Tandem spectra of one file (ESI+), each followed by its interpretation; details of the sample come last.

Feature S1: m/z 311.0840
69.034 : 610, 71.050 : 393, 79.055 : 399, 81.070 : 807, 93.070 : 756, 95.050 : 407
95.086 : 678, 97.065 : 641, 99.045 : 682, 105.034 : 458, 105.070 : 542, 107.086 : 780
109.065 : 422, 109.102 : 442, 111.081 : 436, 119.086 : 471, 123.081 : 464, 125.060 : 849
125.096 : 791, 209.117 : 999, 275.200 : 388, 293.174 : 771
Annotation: Tentatively Sulfadimethoxine, COc1cc(NS(=O)(=O)c2ccc(N)cc2)nc(OC)n1 or a related isomer (C12H14N4O4S, [M+H]+). A better scan would help confirm this. Observed at 218 s.
Annotated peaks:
209.117 = C10H15N3O2+•
125.096 = C8H13O+
125.060 = C7H9O2+
123.081 = C8H11O+
119.086 = C9H11+
111.081 = C7H11O+
109.102 = C8H13+
109.065 = C7H9O+
107.086 = C8H11+
105.070 = C8H9+
105.034 = C7H5O+
99.045 = C5H7O2+
97.065 = C6H9O+
95.086 = C7H11+
95.050 = C6H7O+
93.070 = C7H9+
81.070 = C6H9+
79.055 = C6H7+
71.050 = C4H7O+
69.034 = C4H5O+
Possible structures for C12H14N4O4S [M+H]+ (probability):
Sulfadimethoxine, COc1cc(NS(=O)(=O)c2ccc(N)cc2)nc(OC)n1 (0.31)
Sulfadoxine, COc1ncnc(NS(=O)(=O)c2ccc(N)cc2)c1OC (0.06)
sulphamoprine, COc1cc(OC)nc(NS(=O)(=O)c2ccc(N)cc2)n1 (0.05)
not listed (0.58)

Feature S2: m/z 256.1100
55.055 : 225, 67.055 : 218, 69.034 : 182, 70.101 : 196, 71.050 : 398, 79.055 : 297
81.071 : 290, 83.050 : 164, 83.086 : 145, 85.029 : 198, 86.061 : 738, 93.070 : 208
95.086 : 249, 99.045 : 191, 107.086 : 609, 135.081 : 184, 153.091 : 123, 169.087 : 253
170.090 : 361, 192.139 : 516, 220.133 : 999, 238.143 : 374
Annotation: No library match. Formula candidates: C13H19ClNO2+ (81% of fragment height). Losses from the precursor: HCl to 220.133. By mass alone: 107.086 C8H11+, 95.086 C7H11+, 93.070 C7H9+, 86.061 C4H8NO+, 85.029 C4H5O2+, 83.086 C6H11+, 83.050 C5H7O+, 81.071 C6H9+, 79.055 C6H7+, 71.050 C4H7O+, 69.034 C4H5O+, 67.055 C5H7+, 55.055 C4H7+. Observed at 234 s.

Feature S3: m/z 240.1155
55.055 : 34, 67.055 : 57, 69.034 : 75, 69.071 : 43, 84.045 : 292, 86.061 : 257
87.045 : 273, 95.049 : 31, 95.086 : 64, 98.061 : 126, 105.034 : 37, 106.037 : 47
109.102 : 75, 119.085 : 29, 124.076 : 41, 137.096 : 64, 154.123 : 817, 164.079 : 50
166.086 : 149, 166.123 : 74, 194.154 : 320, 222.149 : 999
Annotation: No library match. Formula: undetermined. By mass alone: 109.102 C8H13+, 98.061 C5H8NO+, 95.086 C7H11+, 86.061 C4H8NO+, 84.045 C4H6NO+, 69.034 C4H5O+, 67.055 C5H7+. Observed at 230 s.

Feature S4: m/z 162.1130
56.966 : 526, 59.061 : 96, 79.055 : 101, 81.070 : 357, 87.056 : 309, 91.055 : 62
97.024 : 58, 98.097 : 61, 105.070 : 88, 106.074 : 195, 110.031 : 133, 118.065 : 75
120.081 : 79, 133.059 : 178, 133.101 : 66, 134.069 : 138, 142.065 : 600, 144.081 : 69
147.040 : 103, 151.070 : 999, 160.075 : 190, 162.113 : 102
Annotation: Ion formula probably C7H16NO3+. Much of the strong signal is not assigned to this ion. Observed at 196 s.

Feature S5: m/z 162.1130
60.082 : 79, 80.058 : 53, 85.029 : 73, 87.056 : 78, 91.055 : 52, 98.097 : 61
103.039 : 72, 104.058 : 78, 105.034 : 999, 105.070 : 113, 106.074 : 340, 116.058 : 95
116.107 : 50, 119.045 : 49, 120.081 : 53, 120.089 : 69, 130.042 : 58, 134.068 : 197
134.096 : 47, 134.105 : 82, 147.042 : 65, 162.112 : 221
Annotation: Ion formula C7H16NO3+; adduct and structure open. A better scan would help confirm this. Much of the strong signal is not assigned to this ion. Observed at 272 s.

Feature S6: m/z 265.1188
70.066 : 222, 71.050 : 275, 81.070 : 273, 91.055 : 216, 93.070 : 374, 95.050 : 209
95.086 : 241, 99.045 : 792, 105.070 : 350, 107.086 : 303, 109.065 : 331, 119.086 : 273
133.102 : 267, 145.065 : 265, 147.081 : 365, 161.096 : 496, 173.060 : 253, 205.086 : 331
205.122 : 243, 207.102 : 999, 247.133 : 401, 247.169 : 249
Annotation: Likely Phenylacetylglutamine, NC(=O)CCC(NC(=O)Cc1ccccc1)C(=O)O (C13H16N2O4, [M+H]+). Class: Carboxylic acids and derivatives. A better scan would help confirm this. Observed at 246 s.
Annotated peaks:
207.102 = C12H15O3+
205.086 = C12H13O3+
173.060 = C11H9O2+
161.096 = C11H13O+
147.081 = C10H11O+
145.065 = C10H9O+
133.102 = C10H13+
119.086 = C9H11+
109.065 = C7H9O+
107.086 = C8H11+
105.070 = C8H9+
99.045 = C5H7O2+
95.086 = C7H11+
95.050 = C6H7O+
93.070 = C7H9+ (piece *Cc1ccccc1)
91.055 = C7H7+ benzyl/tropylium
81.070 = C6H9+
71.050 = C4H7O+
70.066 = C4H8N+
Possible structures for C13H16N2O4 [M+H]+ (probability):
Phenylacetylglutamine, NC(=O)CCC(NC(=O)Cc1ccccc1)C(=O)O (0.75)
(2-phenylacetyl) (2S)-2,5-diamino-5-oxopentanoate, NC(=O)CCC(N)C(=O)OC(=O)Cc1ccccc1 (0.04)
not listed (0.21)

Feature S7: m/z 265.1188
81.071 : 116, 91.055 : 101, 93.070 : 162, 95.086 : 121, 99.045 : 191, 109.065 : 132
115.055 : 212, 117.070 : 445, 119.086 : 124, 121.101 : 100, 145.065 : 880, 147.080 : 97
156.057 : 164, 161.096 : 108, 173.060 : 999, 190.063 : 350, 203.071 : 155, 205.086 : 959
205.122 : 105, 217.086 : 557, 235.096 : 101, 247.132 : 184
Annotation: Ion formula probably C13H17N2O4+. Observed at 209 s.
Annotated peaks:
205.086 = C12H13O3+
203.071 = C12H11O3+
190.063 = C11H10O3+•
173.060 = C11H9O2+
161.096 = C11H13O+
156.057 = C11H8O+•
147.080 = C10H11O+
145.065 = C10H9O+
121.101 = C9H13+
119.086 = C9H11+
117.070 = C9H9+
115.055 = C9H7+
109.065 = C7H9O+
99.045 = C5H7O2+
95.086 = C7H11+
93.070 = C7H9+
91.055 = C7H7+
81.071 = C6H9+

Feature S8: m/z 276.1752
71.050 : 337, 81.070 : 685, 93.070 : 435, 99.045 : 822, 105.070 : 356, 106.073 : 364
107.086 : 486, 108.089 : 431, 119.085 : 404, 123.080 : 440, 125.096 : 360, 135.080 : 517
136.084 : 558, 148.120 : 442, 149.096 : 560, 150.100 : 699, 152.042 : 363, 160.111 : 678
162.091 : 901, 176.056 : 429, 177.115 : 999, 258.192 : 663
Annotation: Ion formula probably C20H22N+. This spectrum alone may not be enough to confirm it. Observed at 227 s.

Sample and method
Source given for the study: chemicals
MS platform: Q Exactive Plus
Material: carnitine
Dose: 100 uM
Setting: Glass surface
Time: 45 min
Title: Swabbing Project Massive Documents data
Accession: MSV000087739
